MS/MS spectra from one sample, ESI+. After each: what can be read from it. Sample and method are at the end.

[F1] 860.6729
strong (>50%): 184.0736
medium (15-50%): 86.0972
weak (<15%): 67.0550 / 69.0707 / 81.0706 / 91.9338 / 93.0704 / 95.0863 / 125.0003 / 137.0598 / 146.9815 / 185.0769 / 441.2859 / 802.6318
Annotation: Low-mass fragments fit 95.0863 C7H11+, 93.0704 C7H9+, 86.0972 C5H12N+, 81.0706 C6H9+, 69.0707 C5H9+, 67.0550 C5H7+. Formula: undetermined. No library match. Retention time: 833 s.

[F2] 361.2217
strong (>50%): 129.0185 [C5H5O4+] / 185.0812 [C9H13O4+]
weak (<15%): 130.0218 / 157.0129 [C6H5O5+] / 259.1538 [C13H23O5+] / 301.1408
Annotation: [M+H]+ of C18H32O7; probably Tributyl citrate, CCCCOC(=O)CC(O)(CC(=O)OCCCC)C(=O)OCCCC or a near isomer. Likely class: Carboxylic acids and derivatives. Retention time: 498 s.
Ranked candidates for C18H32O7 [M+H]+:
- Tributyl citrate, CCCCOC(=O)CC(O)(CC(=O)OCCCC)C(=O)OCCCC: 0.45
- tris(2-methylpropyl) 2-hydroxypropane-1,2,3-tricarboxylate, CC(C)COC(=O)CC(O)(CC(=O)OCC(C)C)C(=O)OCC(C)C: 0.05
- something else: 0.50

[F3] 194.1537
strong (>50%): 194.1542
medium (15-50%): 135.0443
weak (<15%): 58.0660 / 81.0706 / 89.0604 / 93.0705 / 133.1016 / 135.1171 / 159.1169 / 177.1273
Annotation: C12H20NO+; most likely C12H19NO as [M+H]+. No structure assigned. Retention time: 526 s.

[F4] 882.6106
strong (>50%): 184.0736
medium (15-50%): 86.0971 / 605.5518 [C39H73O4+]
weak (<15%): 95.0861 [C7H11+] / 125.0003 [C2H6O4P+] / 185.0767 / 606.5563
Annotation: Best ion formula, uncertain: C45H89NO13P+. This scan alone may not settle the call. Retention time: 766 s.

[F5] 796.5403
strong (>50%): 184.0735
medium (15-50%): 86.0972 [C5H12N+] / 116.1437 [C7H18N+]
weak (<15%): 125.0002 / 185.0766 / 796.5446 [C42H80NNaO9P+ precursor]
Annotation: Best ion formula, uncertain: C42H80NNaO9P+. Another ion of the same compound would help confirm this. Retention time: 692 s.

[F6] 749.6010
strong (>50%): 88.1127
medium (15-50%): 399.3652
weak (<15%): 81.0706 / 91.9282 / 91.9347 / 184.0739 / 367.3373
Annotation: Low-mass fragments fit 88.1127 C5H14N+, 81.0706 C6H9+. Formula: undetermined. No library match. Retention time: 976 s.

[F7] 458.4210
strong (>50%): 174.1493 [C9H20NO2+] / 458.4204 [C27H56NO4+ precursor]
medium (15-50%): 57.0708 [C4H9+] / 91.9309 / 98.0973 [C6H12N+] / 101.0602 [C5H9O2+] / 156.1384 [C9H18NO+] / 325.3101 [C21H41O2+]
weak (<15%): 59.0500 [C3H7O+] / 71.0864 [C5H11+] / 85.1020 [C6H13+] / 111.0446 [C6H7O2+] / 129.0547 [C6H9O3+] / 147.0651 [C6H11O4+]
Annotation: Best ion formula, uncertain: C27H56NO4+. Retention time: 511 s.

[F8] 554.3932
strong (>50%): 104.1075 [C5H14NO+] / 184.0737 / 496.3402 [C24H51NO7P+ (C2H6N2 lost)]
medium (15-50%): 59.0613 [C2H7N2+] / 73.0293 [C3H5O2+] / 86.0972 [C5H12N+]
weak (<15%): 57.0708 [C4H9+] / 71.0863 [C5H11+] / 88.1128 [C5H14N+] / 89.0603 / 91.9292 / 91.9346 / 478.3334 [C24H49NO6P+ (C2H8N2O lost)] / 497.3461
Annotation: Best ion formula, uncertain: C26H57N3O7P+. Retention time: 343 s.

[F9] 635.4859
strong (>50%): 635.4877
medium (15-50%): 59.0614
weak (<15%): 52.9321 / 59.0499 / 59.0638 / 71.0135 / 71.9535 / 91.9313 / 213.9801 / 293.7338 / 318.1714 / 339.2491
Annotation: Low-mass fragments fit 71.0135 C3H3O2+, 59.0614 C2H7N2+, 59.0499 C3H7O+. Formula: undetermined. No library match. Retention time: 346 s.

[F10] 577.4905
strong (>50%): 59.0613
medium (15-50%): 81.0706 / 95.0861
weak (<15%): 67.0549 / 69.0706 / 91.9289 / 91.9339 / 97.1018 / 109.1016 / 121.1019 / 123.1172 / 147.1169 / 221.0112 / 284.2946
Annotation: Low-mass fragments fit 123.1172 C9H15+, 121.1019 C9H13+, 109.1016 C8H13+, 97.1018 C7H13+, 95.0861 C7H11+, 81.0706 C6H9+, 69.0706 C5H9+, 67.0549 C5H7+, 59.0613 C2H7N2+. Candidate ion formulas, none certain: C35H65N2O4+, score 0.10. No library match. Retention time: 369 s.

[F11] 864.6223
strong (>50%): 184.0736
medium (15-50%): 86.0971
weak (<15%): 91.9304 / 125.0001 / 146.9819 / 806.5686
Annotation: Low-mass fragments fit 86.0971 C5H12N+. Formula: undetermined. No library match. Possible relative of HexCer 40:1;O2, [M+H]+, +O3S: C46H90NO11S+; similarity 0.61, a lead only. Retention time: 719 s.

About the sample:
Organism: Homo sapiens
Mass spectrometer: Q-Exactive
Preparation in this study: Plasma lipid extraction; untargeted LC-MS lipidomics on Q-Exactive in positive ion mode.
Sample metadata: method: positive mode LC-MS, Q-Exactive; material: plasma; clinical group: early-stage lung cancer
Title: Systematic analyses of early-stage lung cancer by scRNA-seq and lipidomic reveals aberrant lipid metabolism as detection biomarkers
